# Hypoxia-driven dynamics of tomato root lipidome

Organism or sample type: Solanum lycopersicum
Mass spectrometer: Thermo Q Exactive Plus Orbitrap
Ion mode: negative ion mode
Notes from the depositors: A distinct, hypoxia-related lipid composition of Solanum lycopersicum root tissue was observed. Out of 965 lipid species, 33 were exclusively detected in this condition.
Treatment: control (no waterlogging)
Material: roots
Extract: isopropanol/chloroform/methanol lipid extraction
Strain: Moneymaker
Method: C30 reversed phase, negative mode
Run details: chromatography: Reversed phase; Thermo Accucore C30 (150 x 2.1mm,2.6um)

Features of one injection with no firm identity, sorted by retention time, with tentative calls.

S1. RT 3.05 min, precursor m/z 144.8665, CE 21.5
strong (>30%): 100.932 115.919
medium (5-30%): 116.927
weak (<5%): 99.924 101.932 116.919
Reads as inorganic or metal-containing ion. The spectrum may be mixed.

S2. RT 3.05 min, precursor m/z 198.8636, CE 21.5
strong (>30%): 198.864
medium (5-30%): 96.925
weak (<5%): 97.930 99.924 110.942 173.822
Reads as inorganic or metal-containing ion.

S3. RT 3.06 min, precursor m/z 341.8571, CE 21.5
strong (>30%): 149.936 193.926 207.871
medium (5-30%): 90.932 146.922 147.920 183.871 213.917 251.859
Reads as inorganic or metal-containing ion.

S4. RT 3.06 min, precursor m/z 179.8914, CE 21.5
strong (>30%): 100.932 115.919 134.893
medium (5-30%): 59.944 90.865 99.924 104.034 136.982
Reads as inorganic or metal-containing ion.

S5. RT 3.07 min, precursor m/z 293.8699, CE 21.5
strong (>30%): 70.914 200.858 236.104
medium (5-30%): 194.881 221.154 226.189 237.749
Reads as inorganic or metal-containing ion. This scan alone may not settle the call.

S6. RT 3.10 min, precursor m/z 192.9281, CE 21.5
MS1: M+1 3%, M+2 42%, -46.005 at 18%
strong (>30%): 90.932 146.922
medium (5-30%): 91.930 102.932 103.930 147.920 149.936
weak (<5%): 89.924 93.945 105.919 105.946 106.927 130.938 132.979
Reads as inorganic or metal-containing ion.

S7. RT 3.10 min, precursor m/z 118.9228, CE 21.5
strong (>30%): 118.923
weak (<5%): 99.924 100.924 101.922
Reads as inorganic or metal-containing ion.

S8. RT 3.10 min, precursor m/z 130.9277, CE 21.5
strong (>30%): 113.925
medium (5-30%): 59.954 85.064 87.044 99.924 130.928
Reads as inorganic or metal-containing ion.
